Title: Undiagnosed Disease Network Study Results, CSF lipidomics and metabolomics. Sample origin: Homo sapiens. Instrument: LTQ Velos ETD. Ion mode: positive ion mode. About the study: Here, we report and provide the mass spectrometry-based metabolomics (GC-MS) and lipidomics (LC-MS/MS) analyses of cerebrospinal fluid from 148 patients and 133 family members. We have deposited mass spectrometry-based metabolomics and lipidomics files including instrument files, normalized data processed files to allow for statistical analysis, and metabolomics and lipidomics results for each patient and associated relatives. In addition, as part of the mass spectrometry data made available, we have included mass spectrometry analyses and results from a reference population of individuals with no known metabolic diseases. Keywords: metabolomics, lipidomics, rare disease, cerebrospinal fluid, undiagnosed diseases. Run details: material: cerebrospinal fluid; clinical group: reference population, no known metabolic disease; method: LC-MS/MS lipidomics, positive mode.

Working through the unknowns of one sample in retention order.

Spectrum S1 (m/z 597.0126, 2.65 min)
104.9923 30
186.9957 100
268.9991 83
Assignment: Probably not a sample metabolite as such: salt cluster ion, C14H21O14Na8+. Estimated probability 0.94.

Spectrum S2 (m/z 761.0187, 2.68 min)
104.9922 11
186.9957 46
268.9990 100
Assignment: Probably not a sample metabolite as such: salt cluster ion, C18H27O18Na10+. Estimated probability 0.85.

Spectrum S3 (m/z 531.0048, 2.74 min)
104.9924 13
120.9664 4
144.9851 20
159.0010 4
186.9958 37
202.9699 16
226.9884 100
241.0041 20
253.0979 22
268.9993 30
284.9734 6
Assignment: Likely inorganic or metal-containing ion. A better scan would help confirm this. Estimated probability 0.78.

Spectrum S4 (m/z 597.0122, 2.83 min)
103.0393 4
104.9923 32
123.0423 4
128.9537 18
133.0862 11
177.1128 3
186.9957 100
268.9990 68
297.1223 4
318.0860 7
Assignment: Probably not a sample metabolite as such: salt cluster ion, C14H21O14Na8+. Estimated probability 0.94.

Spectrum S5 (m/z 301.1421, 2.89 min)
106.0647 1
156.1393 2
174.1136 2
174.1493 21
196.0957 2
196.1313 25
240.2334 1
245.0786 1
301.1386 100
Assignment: Ion formula C16H22NaO4+; adduct and structure open. This ion alone may not settle the call.

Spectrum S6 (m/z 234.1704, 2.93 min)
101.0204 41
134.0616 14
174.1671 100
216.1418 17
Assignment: Ion formula C11H24NO4+; adduct and structure open. A better scan would help confirm this. Some main peaks are unassigned, so the spectrum may be mixed.

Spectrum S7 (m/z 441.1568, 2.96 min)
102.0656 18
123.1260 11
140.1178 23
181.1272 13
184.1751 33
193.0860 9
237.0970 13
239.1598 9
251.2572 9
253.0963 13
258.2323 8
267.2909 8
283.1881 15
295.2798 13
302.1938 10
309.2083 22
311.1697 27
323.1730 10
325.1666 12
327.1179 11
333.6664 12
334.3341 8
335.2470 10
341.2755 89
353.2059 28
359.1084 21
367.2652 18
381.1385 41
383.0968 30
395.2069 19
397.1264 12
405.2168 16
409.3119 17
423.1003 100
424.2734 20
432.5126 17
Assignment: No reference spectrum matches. No confident formula. Neutral losses: C2H4O2 to 381.1385. By mass alone: 102.0656 C3H8N3O+.

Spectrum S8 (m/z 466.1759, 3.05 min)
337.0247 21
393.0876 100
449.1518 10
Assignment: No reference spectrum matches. Tentative formulas, best first: C28H24N3O4+, score 0.42. Neutral losses: NH3 to 449.1518.

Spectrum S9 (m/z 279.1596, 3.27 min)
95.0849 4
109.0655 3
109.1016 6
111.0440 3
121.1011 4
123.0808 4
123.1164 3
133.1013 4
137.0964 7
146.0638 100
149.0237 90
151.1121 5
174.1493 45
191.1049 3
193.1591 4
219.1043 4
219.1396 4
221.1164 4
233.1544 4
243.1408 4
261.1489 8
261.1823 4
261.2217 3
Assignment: Ion formula C16H23O4+; adduct and structure open. A better scan would help confirm this.

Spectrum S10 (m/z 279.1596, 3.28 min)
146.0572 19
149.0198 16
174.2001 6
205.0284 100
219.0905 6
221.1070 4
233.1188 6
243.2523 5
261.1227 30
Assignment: Ion formula C16H23O4+; adduct and structure open. A better scan would help confirm this. Some main peaks are unassigned, so the spectrum may be mixed.

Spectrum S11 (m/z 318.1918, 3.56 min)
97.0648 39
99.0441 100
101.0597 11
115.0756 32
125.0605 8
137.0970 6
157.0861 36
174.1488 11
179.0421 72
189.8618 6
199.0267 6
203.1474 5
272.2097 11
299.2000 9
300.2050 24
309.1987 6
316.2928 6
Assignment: Best ion formula, uncertain: C15H28NO6+. Estimated probability 0.68.
Assigned peaks: 97.0648 C6H9O+ | 99.0441 C5H7O2+ | 101.0597 C5H9O2+ | 115.0756 C6H11O2+ | 125.0605 C7H9O2+ | 137.0970 C9H13O+ | 157.0861 C8H13O3+ | 174.1488 C9H20NO2+

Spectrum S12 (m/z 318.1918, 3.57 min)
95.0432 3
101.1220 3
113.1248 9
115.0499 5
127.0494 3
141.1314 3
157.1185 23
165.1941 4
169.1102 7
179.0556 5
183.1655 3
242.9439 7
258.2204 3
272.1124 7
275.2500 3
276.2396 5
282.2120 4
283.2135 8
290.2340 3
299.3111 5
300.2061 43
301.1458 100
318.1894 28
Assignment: Best ion formula, uncertain: C15H28NO6+. A better scan would help confirm this. Some main peaks are unassigned, so the spectrum may be mixed.

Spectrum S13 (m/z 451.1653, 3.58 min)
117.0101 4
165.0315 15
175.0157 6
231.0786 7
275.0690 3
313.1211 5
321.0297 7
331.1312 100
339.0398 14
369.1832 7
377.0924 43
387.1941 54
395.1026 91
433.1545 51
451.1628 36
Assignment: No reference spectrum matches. Tentative formulas, best first: C21H28N2O7P+, score 0.18. Neutral losses: H2O to 433.1545, C4H8 to 395.1026.

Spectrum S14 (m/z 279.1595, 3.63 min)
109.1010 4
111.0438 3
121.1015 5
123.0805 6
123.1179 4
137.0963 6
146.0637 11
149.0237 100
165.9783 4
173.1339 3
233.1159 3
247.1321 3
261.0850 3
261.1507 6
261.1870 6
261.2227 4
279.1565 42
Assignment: C16H23O4+; most likely C16H22O4 as [M+H]+. No structure assigned. Estimated probability 1.00.
Candidates for C16H22O4 [M+H]+, with the chance of each: Dibutyl phthalate, CCCCOC(=O)c1ccccc1C(=O)OCCCC (0.16) | Octyl hydrogen phthalate, CCCCCCCCOC(=O)c1ccccc1C(=O)O (0.06) | Diisobutyl phthalate, CC(C)COC(=O)c1ccccc1C(=O)OCC(C)C (0.05) | something else (0.73)
Assigned peaks: 109.1010 C8H13+ | 121.1015 C9H13+ | 123.0805 C8H11O+ | 137.0963 C9H13O+ | 149.0237 C8H5O3+ | 261.1507 C16H21O3+ | 279.1565 precursor

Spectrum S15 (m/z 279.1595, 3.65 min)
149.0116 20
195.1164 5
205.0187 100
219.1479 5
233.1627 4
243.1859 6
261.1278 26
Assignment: Ion formula C16H23O4+; adduct and structure open. A better scan would help confirm this. Some main peaks are unassigned, so the spectrum may be mixed.
